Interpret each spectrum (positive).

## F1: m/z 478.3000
mz:55.055 height:8.53 ion:C4H7+, mz:59.050 height:100.00 ion:C3H7O+, mz:67.055 height:3.77, mz:71.049 height:6.02 ion:C4H7O+, mz:81.070 height:6.70 ion:C6H9+, mz:83.049 height:14.53 ion:C5H7O+, mz:85.065 height:6.09 ion:C5H9O+, mz:93.070 height:5.44 ion:C7H9+, mz:95.049 height:4.93 ion:C6H7O+, mz:95.086 height:6.54 ion:C7H11+,
mz:97.065 height:4.64 ion:C6H9O+, mz:99.044 height:9.29 ion:C5H7O2+, mz:101.060 height:6.77 ion:C5H9O2+, mz:105.070 height:3.17, mz:107.086 height:8.84 ion:C8H11+, mz:109.065 height:5.87 ion:C7H9O+, mz:109.101 height:5.56 ion:C8H13+, mz:111.081 height:3.40, mz:119.086 height:3.85, mz:121.101 height:5.08,
mz:123.081 height:5.06, mz:125.096 height:11.74, mz:127.076 height:4.39 ion:C7H11O2+, mz:133.101 height:4.77 ion:C10H13+, mz:135.081 height:4.67 ion:C9H11O+, mz:137.096 height:3.18, mz:147.118 height:3.43, mz:149.096 height:4.84 ion:C10H13O+, mz:151.112 height:3.04, mz:153.091 height:5.06 ion:C9H13O2+,
mz:163.112 height:4.01 ion:C11H15O+, mz:167.107 height:3.33, mz:183.103 height:3.50, mz:211.132 height:3.34, mz:443.265 height:3.88, mz:447.348 height:4.80
Result: C23H44NO9+; most likely C23H40O9 as [M+NH4]+. No structure assigned. RT = 3.1 min

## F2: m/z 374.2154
mz:59.050 height:86.57 ion:C3H7O+, mz:67.055 height:31.47 ion:C5H7+, mz:69.034 height:89.60 ion:C4H5O+, mz:71.050 height:29.96 ion:C4H7O+, mz:81.070 height:42.72 ion:C6H9+, mz:83.049 height:28.74 ion:C5H7O+, mz:83.086 height:32.37 ion:C6H11+, mz:93.070 height:45.48 ion:C7H9+, mz:95.049 height:29.69 ion:C6H7O+, mz:95.086 height:64.40 ion:C7H11+,
mz:97.029 height:98.78 ion:C5H5O2+, mz:97.065 height:34.45 ion:C6H9O+, mz:99.044 height:62.16 ion:C5H7O2+, mz:99.080 height:31.01 ion:C6H11O+, mz:107.086 height:62.55 ion:C8H11+, mz:109.065 height:36.16 ion:C7H9O+, mz:109.101 height:48.78 ion:C8H13+, mz:111.080 height:32.18 ion:C7H11O+, mz:113.060 height:28.88 ion:C6H9O2+, mz:119.086 height:32.47 ion:C9H11+,
mz:121.101 height:34.42, mz:123.081 height:45.95, mz:125.060 height:30.76 ion:C7H9O2+, mz:125.096 height:74.02, mz:133.101 height:37.38 ion:C10H13+, mz:135.081 height:27.27 ion:C9H11O+, mz:137.096 height:36.01 ion:C9H13O+, mz:149.096 height:42.36 ion:C10H13O+, mz:151.112 height:26.51 ion:C10H15O+, mz:155.107 height:100.00 ion:C9H15O2+,
mz:163.112 height:33.35 ion:C11H15O+, mz:167.071 height:38.26 ion:C9H11O3+, mz:183.102 height:35.55 ion:C10H15O3+ (loss of C8H17NO4), mz:185.081 height:62.45 ion:C9H13O4+ (loss of C9H19NO3), mz:189.112 height:28.86 ion:C9H17O4+ (loss of C9H15NO3), mz:227.127 height:29.08 ion:C12H19O4+ (loss of C6H13NO3)
Result: Tentative composition C18H32NO7+. A better scan would help confirm this. RT = 3.1 min

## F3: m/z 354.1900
mz:55.055 height:39.30 ion:C4H7+, mz:59.050 height:52.69 ion:C3H7O+, mz:67.055 height:39.14 ion:C5H7+, mz:71.050 height:54.29 ion:C4H7O+, mz:81.070 height:78.70 ion:C6H9+, mz:83.049 height:49.20 ion:C5H7O+, mz:93.070 height:79.83 ion:C7H9+, mz:95.049 height:81.34 ion:C6H7O+, mz:95.086 height:69.89 ion:C7H11+, mz:99.044 height:83.51 ion:C5H7O2+,
mz:99.081 height:43.71 ion:C6H11O+, mz:105.070 height:49.39 ion:C8H9+, mz:107.086 height:88.08 ion:C8H11+, mz:109.065 height:65.93 ion:C7H9O+, mz:109.101 height:62.63 ion:C8H13+, mz:111.081 height:45.66 ion:C7H11O+, mz:117.070 height:47.76 ion:C9H9+, mz:119.086 height:45.17 ion:C9H11+, mz:121.101 height:47.64, mz:123.080 height:74.65,
mz:125.096 height:69.42, mz:131.086 height:60.18 ion:C10H11+, mz:133.101 height:98.68 ion:C10H13+, mz:135.081 height:42.77 ion:C9H11O+, mz:137.096 height:37.54 ion:C9H13O+, mz:147.117 height:36.52 ion:C11H15+, mz:149.096 height:46.72 ion:C10H13O+, mz:151.112 height:42.48 ion:C10H15O+, mz:153.091 height:49.20 ion:C9H13O2+, mz:157.102 height:37.75 ion:C12H13+ (loss of C4H16NNaO6),
mz:163.076 height:84.31 ion:C10H11O2+ (loss of C6H18NNaO4), mz:165.091 height:42.15 ion:C10H13O2+ (loss of C6H16NNaO4), mz:167.107 height:48.23 ion:C10H15O2+ (loss of C6H14NNaO4), mz:175.112 height:100.00 ion:C12H15O+ (loss of C4H14NNaO5), mz:183.103 height:38.15 ion:C10H15O3+ (loss of C6H14NNaO3), mz:235.133 height:53.58 ion:C14H19O3+ (loss of C2H10NNaO3)
Result: Tentative composition C16H29NNaO6+. Another ion of the same compound would help confirm this. RT = 3.1 min

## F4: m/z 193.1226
mz:55.055 height:4.26 ion:C4H7+ (loss of C8H10O2), mz:58.066 height:29.71, mz:59.050 height:13.76 ion:C3H7O+ (loss of C9H10O), mz:67.055 height:5.86 ion:C5H7+ (loss of C7H10O2), mz:73.029 height:8.88 ion:C3H5O2+ (loss of C9H12), mz:79.054 height:7.28 ion:C6H7+ (loss of C6H10O2), mz:81.034 height:36.62 ion:C5H5O+ (loss of C7H12O), mz:81.070 height:9.35 ion:C6H9+ (loss of C6H8O2), mz:83.086 height:9.08 ion:C6H11+ (loss of C6H6O2), mz:91.054 height:14.61 ion:C7H7+ (loss of C5H10O2),
mz:93.070 height:15.77 ion:C7H9+ (loss of C5H8O2), mz:95.049 height:20.97 ion:C6H7O+ (loss of C6H10O), mz:95.086 height:8.48 ion:C7H11+ (loss of C5H6O2), mz:105.070 height:17.90 ion:C8H9+ (loss of C4H8O2), mz:107.049 height:8.00 ion:C7H7O+ (loss of C5H10O), mz:107.086 height:10.75 ion:C8H11+ (loss of C4H6O2), mz:119.086 height:14.54 ion:C9H11+ (loss of C3H6O2), mz:123.080 height:4.30, mz:129.070 height:5.98 ion:C10H9+ (loss of C2H8O2), mz:131.085 height:5.13 ion:C10H11+ (loss of C2H6O2),
mz:133.065 height:11.79 ion:C9H9O+ (loss of C3H8O), mz:133.101 height:24.99 ion:C10H13+ (loss of C2H4O2), mz:134.105 height:4.63, mz:135.044 height:100.00 ion:C8H7O2+ (loss of C4H10), mz:135.081 height:9.45 ion:C9H11O+ (loss of C3H6O), mz:135.117 height:9.89 ion:C10H15+ (loss of C2H2O2), mz:147.080 height:5.44 ion:C10H11O+ (loss of C2H6O), mz:147.117 height:12.52 ion:C11H15+ (loss of CH2O2), mz:149.060 height:4.36 ion:C9H9O2+ (loss of C3H8), mz:149.096 height:4.27 ion:C10H13O+ (loss of C2H4O),
mz:151.112 height:4.41 ion:C10H15O+ (loss of C2H2O), mz:157.102 height:6.55 ion:C12H13+ (loss of 2 H2O), mz:161.060 height:7.96, mz:175.112 height:9.25 ion:C12H15O+ (loss of H2O), mz:175.148 height:6.52, mz:193.123 height:27.15 ion:C12H17O2+ (precursor)
Result: C12H17O2+; most likely C12H16O2 as [M+H]+. No structure assigned. RT = 3.1 min

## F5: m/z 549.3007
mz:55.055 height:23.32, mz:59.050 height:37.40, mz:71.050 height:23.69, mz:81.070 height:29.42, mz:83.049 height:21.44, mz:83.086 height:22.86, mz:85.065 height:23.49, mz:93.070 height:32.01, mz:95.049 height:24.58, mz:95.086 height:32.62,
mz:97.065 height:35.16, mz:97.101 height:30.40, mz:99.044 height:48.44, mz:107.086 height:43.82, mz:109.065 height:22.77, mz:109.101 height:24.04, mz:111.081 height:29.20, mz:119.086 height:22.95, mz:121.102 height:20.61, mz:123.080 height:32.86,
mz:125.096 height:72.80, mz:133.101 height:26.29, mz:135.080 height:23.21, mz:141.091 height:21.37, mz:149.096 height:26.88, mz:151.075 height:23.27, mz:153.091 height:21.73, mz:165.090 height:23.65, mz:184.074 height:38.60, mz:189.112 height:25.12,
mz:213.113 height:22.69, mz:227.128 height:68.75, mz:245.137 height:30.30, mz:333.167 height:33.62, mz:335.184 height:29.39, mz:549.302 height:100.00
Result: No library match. Ranked ion formulas (unconfirmed): C28H46NaO9+ (100% of fragment height). Small ions: 133.101 C10H13+, 119.086 C9H11+, 109.101 C8H13+, 107.086 C8H11+, 97.101 C7H13+, 95.086 C7H11+, 93.070 C7H9+, 83.086 C6H11+, 81.070 C6H9+, 59.050 C3H7O+, 55.055 C4H7+. RT = 3.1 min

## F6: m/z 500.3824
mz:57.034 height:6.92 ion:C3H5O+, mz:59.050 height:100.00 ion:C3H7O+, mz:71.049 height:7.14 ion:C4H7O+, mz:81.070 height:4.45 ion:C6H9+, mz:83.049 height:3.98, mz:85.065 height:2.98, mz:93.070 height:4.82 ion:C7H9+, mz:95.049 height:3.91, mz:95.086 height:4.73 ion:C7H11+, mz:97.065 height:3.46,
mz:99.044 height:16.80 ion:C5H7O2+, mz:99.081 height:3.78, mz:105.070 height:3.23, mz:107.086 height:5.46 ion:C8H11+, mz:109.065 height:5.63 ion:C7H9O+, mz:109.101 height:3.62, mz:111.080 height:2.85, mz:115.076 height:4.67 ion:C6H11O2+, mz:117.091 height:36.96 ion:C6H13O2+, mz:119.086 height:3.97,
mz:121.102 height:3.41, mz:123.081 height:6.19, mz:125.060 height:3.34, mz:125.096 height:7.21, mz:133.101 height:4.17 ion:C10H13+, mz:137.096 height:4.04 ion:C9H13O+, mz:149.096 height:4.31 ion:C10H13O+, mz:151.112 height:3.27, mz:153.091 height:3.96, mz:165.092 height:5.44 ion:C10H13O2+,
mz:167.107 height:3.67, mz:175.133 height:12.96 ion:C9H19O3+, mz:183.102 height:6.21 ion:C10H15O3+, mz:209.117 height:3.23, mz:233.175 height:5.29 ion:C12H25O4+, mz:447.348 height:5.25
Result: Tentatively PPG (8), CC(O)COC(C)COC(C)COC(C)COC(C)COC(C)COC(C)COC(C)CO (C24H50O9, [M+NH4]+). RT = 3.1 min.
Chance of each structure for C24H50O9 [M+NH4]+: PPG (8), CC(O)COC(C)COC(C)COC(C)COC(C)COC(C)COC(C)COC(C)CO (0.59); CC(O)COC(C)COC(C)COC(C)COCC(C)OCC(C)OCC(C)OCC(C)O (0.08); other (0.33)

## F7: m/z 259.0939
mz:55.055 height:2.80 ion:C4H7+, mz:69.070 height:7.87 ion:C5H9+ (loss of C8H7NaO4), mz:71.050 height:3.23 ion:C4H7O+ (loss of C9H9NaO3), mz:71.086 height:2.71 ion:C5H11+ (loss of C8H5NaO4), mz:81.070 height:9.85 ion:C6H9+ (loss of C7H7NaO4), mz:83.049 height:6.32 ion:C5H7O+ (loss of C8H9NaO3), mz:85.065 height:6.50 ion:C5H9O+ (loss of C8H7NaO3), mz:87.044 height:3.37 ion:C4H7O2+ (loss of C9H9NaO2), mz:93.070 height:11.39 ion:C7H9+ (loss of C6H7NaO4), mz:95.086 height:12.82 ion:C7H11+ (loss of C6H5NaO4),
mz:97.065 height:9.16 ion:C6H9O+ (loss of C7H7NaO3), mz:99.044 height:3.11 ion:C5H7O2+ (loss of C8H9NaO2), mz:99.081 height:3.05 ion:C6H11O+ (loss of C7H5NaO3), mz:101.060 height:8.34 ion:C5H9O2+ (loss of C8H7NaO2), mz:105.070 height:6.81 ion:C8H9+ (loss of C5H7NaO4), mz:107.086 height:6.52 ion:C8H11+ (loss of C5H5NaO4), mz:109.101 height:5.35 ion:C8H13+ (loss of C5H3NaO4), mz:119.086 height:5.76 ion:C9H11+ (loss of C4H5NaO4), mz:121.065 height:4.89 ion:C8H9O+ (loss of C5H7NaO3), mz:121.101 height:8.83,
mz:123.081 height:3.45, mz:123.117 height:2.90 ion:C9H15+ (loss of C4HNaO4), mz:125.096 height:2.76, mz:131.086 height:3.16 ion:C10H11+ (loss of C3H5NaO4), mz:132.081 height:2.97, mz:133.101 height:2.88 ion:C10H13+ (loss of C3H3NaO4), mz:139.112 height:7.46 ion:C9H15O+ (loss of C4HNaO3), mz:146.097 height:3.21, mz:149.097 height:2.91 ion:C10H13O+ (loss of C3H3NaO3), mz:157.102 height:5.16 ion:C12H13+ (loss of CH3NaO4),
mz:159.117 height:2.60, mz:161.083 height:5.67, mz:185.133 height:2.88, mz:197.154 height:2.64, mz:201.164 height:8.03, mz:259.094 height:100.00 ion:C13H16NaO4+ (precursor)
Result: C13H16NaO4+; most likely C13H16O4 as [M+Na]+. No structure assigned. RT = 3.1 min

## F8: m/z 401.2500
mz:55.055 height:33.52 ion:C4H7+, mz:69.070 height:31.37 ion:C5H9+, mz:71.049 height:52.29 ion:C4H7O+, mz:79.054 height:32.89 ion:C6H7+, mz:81.070 height:57.91 ion:C6H9+, mz:83.049 height:36.40 ion:C5H7O+, mz:83.086 height:40.67 ion:C6H11+, mz:85.065 height:34.64 ion:C5H9O+, mz:93.070 height:67.14 ion:C7H9+, mz:95.049 height:37.30 ion:C6H7O+,
mz:95.086 height:57.62 ion:C7H11+, mz:97.065 height:46.51 ion:C6H9O+, mz:97.101 height:60.06 ion:C7H13+, mz:99.044 height:100.00 ion:C5H7O2+, mz:107.086 height:77.39 ion:C8H11+, mz:109.065 height:44.85 ion:C7H9O+, mz:109.101 height:49.78 ion:C8H13+, mz:111.081 height:46.31 ion:C7H11O+, mz:119.086 height:32.10 ion:C9H11+, mz:121.101 height:52.10,
mz:123.081 height:53.47, mz:125.096 height:92.38, mz:133.101 height:38.04 ion:C10H13+, mz:135.080 height:35.64 ion:C9H11O+, mz:137.096 height:32.52 ion:C9H13O+, mz:139.076 height:32.93 ion:C8H11O2+, mz:139.112 height:43.16 ion:C9H15O+, mz:141.091 height:38.67 ion:C8H13O2+, mz:149.096 height:34.40 ion:C10H13O+, mz:151.112 height:35.99 ion:C10H15O+,
mz:153.091 height:40.28 ion:C9H13O2+, mz:155.107 height:32.96 ion:C9H15O2+, mz:163.112 height:30.13 ion:C11H15O+, mz:165.091 height:39.60 ion:C10H13O2+, mz:183.102 height:45.85 ion:C10H15O3+, mz:195.101 height:36.50 ion:C11H15O3+
Result: Tentative composition C21H37O7+. A better scan would help confirm this. RT = 3.1 min

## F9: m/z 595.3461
mz:55.055 height:29.81 ion:C4H7+, mz:59.050 height:29.88 ion:C3H7O+, mz:81.070 height:26.81 ion:C6H9+, mz:83.049 height:42.94 ion:C5H7O+, mz:83.086 height:51.42 ion:C6H11+, mz:87.044 height:26.88 ion:C4H7O2+, mz:89.060 height:73.44 ion:C4H9O2+, mz:93.070 height:37.35 ion:C7H9+, mz:95.086 height:52.25 ion:C7H11+, mz:97.065 height:32.15 ion:C6H9O+,
mz:97.101 height:30.47 ion:C7H13+, mz:99.044 height:31.15 ion:C5H7O2+, mz:107.086 height:45.97 ion:C8H11+, mz:109.065 height:33.91 ion:C7H9O+, mz:111.081 height:38.09 ion:C7H11O+, mz:123.080 height:47.75, mz:125.096 height:100.00, mz:127.076 height:30.93 ion:C7H11O2+, mz:133.086 height:36.52 ion:C6H13O3+, mz:135.081 height:27.32 ion:C9H11O+,
mz:140.068 height:36.94, mz:143.107 height:26.49 ion:C8H15O2+, mz:151.076 height:31.84 ion:C9H11O2+, mz:153.092 height:26.37 ion:C9H13O2+, mz:157.102 height:33.57 ion:C12H13+, mz:165.091 height:29.17 ion:C10H13O2+, mz:167.071 height:26.76 ion:C9H11O3+, mz:189.112 height:28.91 ion:C9H17O4+, mz:193.121 height:30.44, mz:213.113 height:38.89 ion:C11H17O4+,
mz:217.123 height:34.01 ion:C14H17O2+, mz:227.128 height:43.77 ion:C12H19O4+, mz:245.139 height:30.20 ion:C12H21O5+, mz:379.211 height:59.96, mz:447.349 height:26.22 ion:C28H47O4+ (loss of C2H5NaO6), mz:595.350 height:96.48 ion:C30H52NaO10+ (precursor)
Result: C30H52NaO10+; most likely C30H52O10 as [M+Na]+. No structure assigned. A better scan would help confirm this. RT = 3.1 min

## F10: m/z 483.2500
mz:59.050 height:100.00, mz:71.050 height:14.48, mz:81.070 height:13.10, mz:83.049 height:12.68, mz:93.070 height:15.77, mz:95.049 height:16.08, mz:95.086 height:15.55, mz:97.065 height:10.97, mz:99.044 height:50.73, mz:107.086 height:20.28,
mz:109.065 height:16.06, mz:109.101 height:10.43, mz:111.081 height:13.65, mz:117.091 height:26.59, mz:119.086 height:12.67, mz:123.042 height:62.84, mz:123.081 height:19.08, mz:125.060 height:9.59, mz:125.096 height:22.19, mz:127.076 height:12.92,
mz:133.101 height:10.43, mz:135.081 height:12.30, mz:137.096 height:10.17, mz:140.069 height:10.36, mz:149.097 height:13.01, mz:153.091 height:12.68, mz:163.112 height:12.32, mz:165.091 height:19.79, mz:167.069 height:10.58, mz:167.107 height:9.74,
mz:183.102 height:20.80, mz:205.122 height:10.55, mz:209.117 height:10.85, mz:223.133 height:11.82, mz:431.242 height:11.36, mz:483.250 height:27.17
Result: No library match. Formula: undetermined. Small ions: 133.101 C10H13+, 119.086 C9H11+, 109.101 C8H13+, 107.086 C8H11+, 95.086 C7H11+, 93.070 C7H9+, 81.070 C6H9+, 59.050 C3H7O+. RT = 3.1 min

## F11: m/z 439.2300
mz:71.050 height:12.82 ion:C4H7O+, mz:81.070 height:18.59 ion:C6H9+, mz:83.086 height:18.09 ion:C6H11+, mz:85.065 height:16.50 ion:C5H9O+, mz:93.070 height:20.53 ion:C7H9+, mz:95.049 height:12.59 ion:C6H7O+, mz:95.086 height:26.98 ion:C7H11+, mz:99.044 height:21.88 ion:C5H7O2+, mz:101.060 height:10.78 ion:C5H9O2+, mz:107.086 height:22.53 ion:C8H11+,
mz:109.065 height:16.92 ion:C7H9O+, mz:109.101 height:15.16 ion:C8H13+, mz:111.081 height:17.44 ion:C7H11O+, mz:119.086 height:11.79 ion:C9H11+, mz:121.101 height:18.37, mz:123.080 height:14.71, mz:125.060 height:12.03 ion:C7H9O2+, mz:125.096 height:25.02, mz:127.076 height:11.97 ion:C7H11O2+, mz:133.101 height:17.35 ion:C10H13+,
mz:135.081 height:13.51 ion:C9H11O+, mz:135.117 height:13.65 ion:C10H15+, mz:145.101 height:11.31 ion:C11H13+, mz:149.060 height:11.46 ion:C9H9O2+, mz:149.096 height:20.02 ion:C10H13O+, mz:153.091 height:10.80 ion:C9H13O2+, mz:163.112 height:21.18 ion:C11H15O+, mz:165.092 height:10.69 ion:C10H13O2+, mz:167.107 height:13.89 ion:C10H15O2+, mz:183.102 height:12.06 ion:C10H15O3+,
mz:195.101 height:13.07 ion:C11H15O3+, mz:209.116 height:20.31 ion:C10H18NaO3+, mz:213.112 height:15.15 ion:C11H17O4+, mz:227.128 height:23.11 ion:C12H19O4+, mz:265.142 height:11.76, mz:439.228 height:100.00 ion:C21H36NaO8+ (precursor)
Result: C21H36NaO8+; most likely C21H36O8 as [M+Na]+. No structure assigned. A better scan would help confirm this. RT = 3.1 min

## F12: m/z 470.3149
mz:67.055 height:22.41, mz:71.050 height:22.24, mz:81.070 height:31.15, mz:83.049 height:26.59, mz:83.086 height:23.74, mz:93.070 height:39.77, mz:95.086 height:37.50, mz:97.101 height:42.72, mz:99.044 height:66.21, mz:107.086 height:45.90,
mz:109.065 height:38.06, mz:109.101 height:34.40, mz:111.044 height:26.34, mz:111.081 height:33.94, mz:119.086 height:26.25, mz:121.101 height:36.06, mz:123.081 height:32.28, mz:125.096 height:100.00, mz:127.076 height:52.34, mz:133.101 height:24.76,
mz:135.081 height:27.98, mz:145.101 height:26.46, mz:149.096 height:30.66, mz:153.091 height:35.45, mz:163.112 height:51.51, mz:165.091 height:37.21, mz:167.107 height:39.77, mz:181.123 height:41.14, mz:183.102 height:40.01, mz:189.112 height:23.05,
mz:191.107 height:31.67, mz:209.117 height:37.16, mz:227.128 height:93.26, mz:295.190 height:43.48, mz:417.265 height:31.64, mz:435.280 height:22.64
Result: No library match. Formula: undetermined. Losses from the precursor: H2O + NH3 to 435.280. Small ions: 145.101 C11H13+, 133.101 C10H13+, 119.086 C9H11+, 109.101 C8H13+, 107.086 C8H11+, 97.101 C7H13+, 95.086 C7H11+, 93.070 C7H9+, 83.086 C6H11+, 81.070 C6H9+, 71.050 C4H7O+, 67.055 C5H7+. RT = 3.1 min

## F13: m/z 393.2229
mz:71.050 height:17.93 ion:C4H7O+, mz:81.070 height:20.15 ion:C6H9+, mz:83.049 height:13.61 ion:C5H7O+, mz:85.065 height:19.18 ion:C5H9O+, mz:93.070 height:21.35 ion:C7H9+, mz:95.049 height:15.48 ion:C6H7O+, mz:95.086 height:25.46 ion:C7H11+, mz:97.065 height:16.06 ion:C6H9O+, mz:99.044 height:37.45 ion:C5H7O2+, mz:99.081 height:17.44 ion:C6H11O+,
mz:105.070 height:12.68 ion:C8H9+, mz:107.086 height:30.35 ion:C8H11+, mz:109.065 height:26.20 ion:C7H9O+, mz:109.101 height:21.39 ion:C8H13+, mz:111.080 height:19.14 ion:C7H11O+, mz:119.086 height:15.94 ion:C9H11+, mz:121.101 height:21.79, mz:123.080 height:23.93, mz:125.096 height:37.67, mz:127.075 height:16.26 ion:C7H11O2+,
mz:127.112 height:19.14 ion:C8H15O+, mz:133.101 height:16.03 ion:C10H13+, mz:135.081 height:20.17 ion:C9H11O+, mz:137.096 height:14.15 ion:C9H13O+, mz:145.101 height:14.76 ion:C11H13+, mz:147.117 height:13.68 ion:C11H15+, mz:149.024 height:12.70 ion:C8H5O3+, mz:149.097 height:18.55 ion:C10H13O+, mz:153.091 height:16.53 ion:C9H13O2+, mz:155.107 height:17.30 ion:C9H15O2+,
mz:163.112 height:14.44 ion:C11H15O+, mz:165.091 height:13.09 ion:C10H13O2+, mz:183.102 height:17.29 ion:C10H15O3+, mz:205.123 height:16.77 ion:C13H17O2+ (loss of C7H17NaO4), mz:233.115 height:42.75 ion:C12H18NaO3+ (loss of C8H16O3), mz:393.226 height:100.00 ion:C20H34NaO6+ (precursor)
Result: Tentative composition C20H34NaO6+. A better scan would help confirm this. RT = 3.1 min

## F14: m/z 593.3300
mz:55.055 height:25.73 ion:C4H7+, mz:59.050 height:56.40 ion:C3H7O+, mz:71.050 height:25.27 ion:C4H7O+, mz:81.070 height:44.12 ion:C6H9+, mz:83.049 height:26.10 ion:C5H7O+, mz:83.086 height:55.76 ion:C6H11+, mz:89.060 height:23.94 ion:C4H9O2+, mz:93.070 height:33.81 ion:C7H9+, mz:95.049 height:35.08 ion:C6H7O+, mz:95.085 height:37.35 ion:C7H11+,
mz:97.065 height:68.90 ion:C6H9O+, mz:97.101 height:58.25 ion:C7H13+, mz:99.044 height:36.30 ion:C5H7O2+, mz:107.086 height:44.34 ion:C8H11+, mz:109.065 height:34.59 ion:C7H9O+, mz:109.101 height:23.77 ion:C8H13+, mz:111.081 height:46.95 ion:C7H11O+, mz:123.081 height:31.79, mz:125.096 height:100.00, mz:127.075 height:29.15 ion:C7H11O2+,
mz:135.080 height:24.17 ion:C9H11O+, mz:139.076 height:78.42 ion:C8H11O2+, mz:140.068 height:28.15, mz:151.075 height:27.66 ion:C9H11O2+, mz:153.092 height:31.88 ion:C9H13O2+, mz:157.086 height:38.67 ion:C8H13O3+, mz:165.091 height:24.29 ion:C10H13O2+, mz:167.071 height:30.57 ion:C9H11O3+, mz:175.097 height:39.89 ion:C8H15O4+, mz:189.112 height:67.19 ion:C9H17O4+,
mz:213.112 height:50.93 ion:C11H17O4+, mz:227.129 height:95.90 ion:C12H19O4+, mz:231.124 height:25.54 ion:C11H19O5+, mz:245.139 height:61.96 ion:C12H21O5+, mz:401.217 height:45.58, mz:593.329 height:66.02 ion:C30H50NaO10+ (precursor)
Result: C30H50NaO10+; most likely C30H50O10 as [M+Na]+. No structure assigned. Another ion of the same compound would help confirm this. RT = 3.1 min

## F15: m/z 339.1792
mz:71.050 height:17.71 ion:C4H7O+, mz:81.070 height:19.30 ion:C6H9+, mz:83.049 height:14.84 ion:C5H7O+, mz:85.065 height:12.13 ion:C5H9O+, mz:93.070 height:22.25 ion:C7H9+, mz:95.049 height:17.10 ion:C6H7O+, mz:95.086 height:28.66 ion:C7H11+, mz:97.065 height:13.77 ion:C6H9O+, mz:99.044 height:18.69 ion:C5H7O2+, mz:99.081 height:17.63 ion:C6H11O+,
mz:101.060 height:15.54 ion:C5H9O2+, mz:105.070 height:11.67 ion:C8H9+, mz:107.086 height:29.10 ion:C8H11+, mz:109.065 height:18.85 ion:C7H9O+, mz:109.101 height:16.03 ion:C8H13+, mz:111.081 height:15.27 ion:C7H11O+, mz:121.101 height:13.72, mz:123.081 height:27.39, mz:125.096 height:24.44, mz:127.075 height:11.68 ion:C7H11O2+,
mz:127.112 height:14.26 ion:C8H15O+, mz:133.101 height:16.99 ion:C10H13+, mz:135.080 height:22.42 ion:C9H11O+, mz:141.091 height:18.18 ion:C8H13O2+ (loss of C8H15NaO4), mz:149.097 height:17.49 ion:C10H13O+ (loss of C6H15NaO5), mz:151.075 height:26.00 ion:C9H11O2+ (loss of C7H17NaO4), mz:151.112 height:18.27 ion:C10H15O+ (loss of C6H13NaO5), mz:153.091 height:19.79 ion:C9H13O2+ (loss of C7H15NaO4), mz:155.107 height:13.66 ion:C9H15O2+ (loss of C7H13NaO4), mz:165.091 height:14.78 ion:C10H13O2+ (loss of C6H15NaO4),
mz:167.107 height:12.68 ion:C10H15O2+ (loss of C6H13NaO4), mz:169.086 height:41.46 ion:C9H13O3+ (loss of C7H15NaO3), mz:221.153 height:14.37 ion:C14H21O2+ (loss of C2H7NaO4), mz:303.195 height:13.70, mz:321.207 height:13.83, mz:339.178 height:100.00 ion:C16H28NaO6+ (precursor)
Result: Tentative composition C16H28NaO6+. Another ion of the same compound would help confirm this. RT = 3.1 min

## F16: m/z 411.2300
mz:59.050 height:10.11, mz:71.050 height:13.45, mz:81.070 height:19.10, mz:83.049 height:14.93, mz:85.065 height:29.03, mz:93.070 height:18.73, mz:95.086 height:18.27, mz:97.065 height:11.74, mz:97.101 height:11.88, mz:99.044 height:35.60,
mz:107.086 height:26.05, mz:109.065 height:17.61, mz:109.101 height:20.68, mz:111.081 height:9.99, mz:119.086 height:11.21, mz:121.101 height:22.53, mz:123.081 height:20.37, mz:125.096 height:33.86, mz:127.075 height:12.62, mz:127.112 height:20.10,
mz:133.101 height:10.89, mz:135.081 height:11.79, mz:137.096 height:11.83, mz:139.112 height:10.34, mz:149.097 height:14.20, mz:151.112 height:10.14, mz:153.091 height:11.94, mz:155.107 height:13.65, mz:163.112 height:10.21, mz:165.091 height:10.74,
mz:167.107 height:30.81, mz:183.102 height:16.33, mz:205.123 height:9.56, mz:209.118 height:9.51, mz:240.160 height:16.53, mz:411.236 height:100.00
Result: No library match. Ranked ion formulas (unconfirmed): C29H31O2+ (91% of fragment height). Small ions: 133.101 C10H13+, 119.086 C9H11+, 109.101 C8H13+, 107.086 C8H11+, 97.101 C7H13+, 95.086 C7H11+, 93.070 C7H9+, 81.070 C6H9+, 59.050 C3H7O+. RT = 3.1 min

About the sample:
Species: Homo sapiens
Acquired on: Q Exactive
Method: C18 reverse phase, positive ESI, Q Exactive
Extract: ethanol-water (9:1)
Time: day 0
Material: arm skin swab
MassIVE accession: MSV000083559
